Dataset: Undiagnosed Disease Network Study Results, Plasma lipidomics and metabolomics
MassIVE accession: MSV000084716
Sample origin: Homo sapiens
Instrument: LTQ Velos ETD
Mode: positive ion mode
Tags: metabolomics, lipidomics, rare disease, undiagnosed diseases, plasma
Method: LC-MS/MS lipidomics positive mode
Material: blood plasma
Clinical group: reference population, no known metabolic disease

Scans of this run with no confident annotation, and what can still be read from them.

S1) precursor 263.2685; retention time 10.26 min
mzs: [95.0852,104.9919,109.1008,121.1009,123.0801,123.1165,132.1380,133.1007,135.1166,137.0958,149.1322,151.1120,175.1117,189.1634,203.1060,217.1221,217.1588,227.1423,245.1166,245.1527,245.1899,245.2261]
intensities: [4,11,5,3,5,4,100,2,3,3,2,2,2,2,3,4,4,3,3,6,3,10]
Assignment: Tentative composition C14H35N2O2+.
Assigned peaks: 95.0852 = C7H11+ (loss of C7H24N2O2) | 109.1008 = C8H13+ (loss of C6H22N2O2) | 132.1380 = C7H18NO+ (loss of C7H17NO)

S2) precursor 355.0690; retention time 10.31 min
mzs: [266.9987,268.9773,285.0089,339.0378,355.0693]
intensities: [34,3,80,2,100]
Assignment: Reads as siloxane background ion.

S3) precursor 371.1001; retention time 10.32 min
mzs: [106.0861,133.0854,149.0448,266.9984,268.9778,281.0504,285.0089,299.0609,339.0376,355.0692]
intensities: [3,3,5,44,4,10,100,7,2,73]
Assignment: Reads as siloxane background ion. A better scan would help confirm this.

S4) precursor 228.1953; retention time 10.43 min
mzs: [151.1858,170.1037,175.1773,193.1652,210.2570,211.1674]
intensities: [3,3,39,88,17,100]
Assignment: Tentative composition C13H26NO2+. Some main peaks are unassigned, so the spectrum may be mixed.

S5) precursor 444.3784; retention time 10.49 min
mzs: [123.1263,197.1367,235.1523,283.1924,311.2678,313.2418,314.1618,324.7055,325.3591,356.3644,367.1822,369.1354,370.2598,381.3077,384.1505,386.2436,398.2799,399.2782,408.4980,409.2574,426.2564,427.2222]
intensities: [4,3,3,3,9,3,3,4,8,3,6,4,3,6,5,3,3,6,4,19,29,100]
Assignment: Reads as siloxane background ion. A better scan would help confirm this.

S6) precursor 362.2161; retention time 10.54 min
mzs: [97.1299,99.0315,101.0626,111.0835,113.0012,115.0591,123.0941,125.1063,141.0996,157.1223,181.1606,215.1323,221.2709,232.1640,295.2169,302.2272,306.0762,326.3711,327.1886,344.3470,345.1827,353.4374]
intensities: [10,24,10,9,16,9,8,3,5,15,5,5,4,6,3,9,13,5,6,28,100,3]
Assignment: Ion formula C17H32NO7+; adduct and structure open. A better scan would help confirm this.

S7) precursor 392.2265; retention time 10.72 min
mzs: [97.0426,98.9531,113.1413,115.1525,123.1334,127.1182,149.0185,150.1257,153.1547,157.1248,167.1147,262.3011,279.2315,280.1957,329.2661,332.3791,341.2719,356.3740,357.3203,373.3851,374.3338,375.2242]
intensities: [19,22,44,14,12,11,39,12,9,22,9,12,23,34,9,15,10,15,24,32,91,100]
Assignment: Tentative composition C18H34NO8+. A better scan would help confirm this.

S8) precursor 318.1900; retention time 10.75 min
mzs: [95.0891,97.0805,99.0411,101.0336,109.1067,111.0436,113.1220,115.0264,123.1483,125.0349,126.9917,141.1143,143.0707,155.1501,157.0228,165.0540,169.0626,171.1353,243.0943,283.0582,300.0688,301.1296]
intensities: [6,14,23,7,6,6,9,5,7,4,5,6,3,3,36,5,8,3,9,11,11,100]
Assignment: Ion formula C15H28NO6+; adduct and structure open. A better scan would help confirm this. Some main peaks are unassigned, so the spectrum may be mixed.

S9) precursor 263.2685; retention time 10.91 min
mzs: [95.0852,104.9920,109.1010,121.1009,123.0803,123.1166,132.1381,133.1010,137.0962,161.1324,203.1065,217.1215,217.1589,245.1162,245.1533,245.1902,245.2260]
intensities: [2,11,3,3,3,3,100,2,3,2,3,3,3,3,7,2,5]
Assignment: Tentative composition C14H35N2O2+.
Assigned peaks: 132.1381 = C7H18NO+ (loss of C7H17NO)

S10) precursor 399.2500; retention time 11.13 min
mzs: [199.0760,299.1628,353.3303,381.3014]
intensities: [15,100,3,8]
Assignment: Ion formula C18H40O7P+; adduct and structure open. A better scan would help confirm this.

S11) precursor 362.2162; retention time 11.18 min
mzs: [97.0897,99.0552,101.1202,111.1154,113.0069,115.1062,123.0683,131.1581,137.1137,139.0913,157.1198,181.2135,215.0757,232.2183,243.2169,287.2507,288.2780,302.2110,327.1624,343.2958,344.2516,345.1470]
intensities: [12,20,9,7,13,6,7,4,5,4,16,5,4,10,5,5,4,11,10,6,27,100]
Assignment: Tentative composition C17H32NO7+. A better scan would help confirm this.

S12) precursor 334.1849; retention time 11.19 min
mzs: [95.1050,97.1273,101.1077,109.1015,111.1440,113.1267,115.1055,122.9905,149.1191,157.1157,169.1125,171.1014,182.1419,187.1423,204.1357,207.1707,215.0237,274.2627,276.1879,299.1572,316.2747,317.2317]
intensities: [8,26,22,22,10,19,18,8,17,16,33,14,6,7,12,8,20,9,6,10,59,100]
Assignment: Fragments with one fitting formula: 171.1014 C9H15O3+, 109.1015 C8H13+, 101.1077 C5H13N2+. No confident formula. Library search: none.

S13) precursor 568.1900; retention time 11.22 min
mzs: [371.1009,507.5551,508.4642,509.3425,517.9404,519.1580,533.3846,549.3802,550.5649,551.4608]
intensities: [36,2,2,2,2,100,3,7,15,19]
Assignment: Reads as siloxane background ion. A better scan would help confirm this.

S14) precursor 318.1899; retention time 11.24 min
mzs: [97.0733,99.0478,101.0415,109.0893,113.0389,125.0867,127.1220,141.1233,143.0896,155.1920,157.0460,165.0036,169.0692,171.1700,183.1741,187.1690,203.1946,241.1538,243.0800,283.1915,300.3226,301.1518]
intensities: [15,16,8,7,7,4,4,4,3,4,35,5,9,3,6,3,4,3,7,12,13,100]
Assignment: Ion formula C15H28NO6+; adduct and structure open. A better scan would help confirm this.

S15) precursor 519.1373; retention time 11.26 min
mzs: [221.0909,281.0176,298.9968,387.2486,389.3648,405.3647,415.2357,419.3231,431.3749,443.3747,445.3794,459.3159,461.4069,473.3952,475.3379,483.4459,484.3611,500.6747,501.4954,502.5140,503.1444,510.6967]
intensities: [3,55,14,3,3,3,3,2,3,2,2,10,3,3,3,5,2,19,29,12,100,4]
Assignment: Reads as siloxane background ion. A better scan would help confirm this.

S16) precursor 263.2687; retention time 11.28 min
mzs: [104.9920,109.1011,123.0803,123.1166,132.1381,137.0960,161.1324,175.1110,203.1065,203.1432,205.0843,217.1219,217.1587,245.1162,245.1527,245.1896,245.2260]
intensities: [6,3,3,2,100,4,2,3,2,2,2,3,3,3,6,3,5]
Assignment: Tentative composition C14H35N2O2+.
Assigned peaks: 132.1381 = C7H18NO+ (loss of C7H17NO)

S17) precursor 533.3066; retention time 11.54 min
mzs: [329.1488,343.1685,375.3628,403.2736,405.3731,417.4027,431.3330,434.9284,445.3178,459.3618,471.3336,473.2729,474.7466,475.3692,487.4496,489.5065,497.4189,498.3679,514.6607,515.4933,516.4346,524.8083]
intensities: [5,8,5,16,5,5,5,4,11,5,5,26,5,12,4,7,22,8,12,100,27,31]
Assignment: Tentative composition C28H46NaO8+. A better scan would help confirm this.

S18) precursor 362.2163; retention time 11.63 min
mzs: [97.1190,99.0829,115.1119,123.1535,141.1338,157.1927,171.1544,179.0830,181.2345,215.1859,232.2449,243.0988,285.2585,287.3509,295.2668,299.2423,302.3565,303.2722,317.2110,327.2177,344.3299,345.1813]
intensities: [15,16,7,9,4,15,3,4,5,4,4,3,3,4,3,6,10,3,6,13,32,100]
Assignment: Ion formula C17H32NO7+; adduct and structure open. A better scan would help confirm this.

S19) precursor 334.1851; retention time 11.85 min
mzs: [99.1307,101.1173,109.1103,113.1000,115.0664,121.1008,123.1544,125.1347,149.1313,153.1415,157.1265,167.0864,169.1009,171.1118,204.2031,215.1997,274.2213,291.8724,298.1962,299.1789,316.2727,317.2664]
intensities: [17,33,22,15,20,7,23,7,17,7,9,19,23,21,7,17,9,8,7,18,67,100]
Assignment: Fragments with one fitting formula: 169.1009 C13H13+, 121.1008 C9H13+. No confident formula. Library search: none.

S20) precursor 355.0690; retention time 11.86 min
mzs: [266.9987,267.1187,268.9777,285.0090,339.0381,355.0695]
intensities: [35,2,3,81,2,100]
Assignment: Reads as siloxane background ion.

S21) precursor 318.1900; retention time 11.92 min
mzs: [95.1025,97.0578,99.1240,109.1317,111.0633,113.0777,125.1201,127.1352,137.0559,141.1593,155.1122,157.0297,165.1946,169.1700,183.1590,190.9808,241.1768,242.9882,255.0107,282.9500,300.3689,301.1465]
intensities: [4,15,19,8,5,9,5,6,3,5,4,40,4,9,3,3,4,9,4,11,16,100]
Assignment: Ion formula C15H28NO6+; adduct and structure open. A better scan would help confirm this. Some main peaks are unassigned, so the spectrum may be mixed.

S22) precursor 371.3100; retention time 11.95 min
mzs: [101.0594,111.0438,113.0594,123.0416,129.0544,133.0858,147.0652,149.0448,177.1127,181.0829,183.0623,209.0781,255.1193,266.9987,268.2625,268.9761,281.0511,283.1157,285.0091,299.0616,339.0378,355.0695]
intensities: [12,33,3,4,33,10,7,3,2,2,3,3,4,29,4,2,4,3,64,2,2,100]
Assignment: Fragments with one fitting formula: 147.0652 C6H11O4+, 133.0858 C6H13O3+, 129.0544 C6H9O3+, 111.0438 C6H7O2+, 101.0594 C5H9O2+. No confident formula. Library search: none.
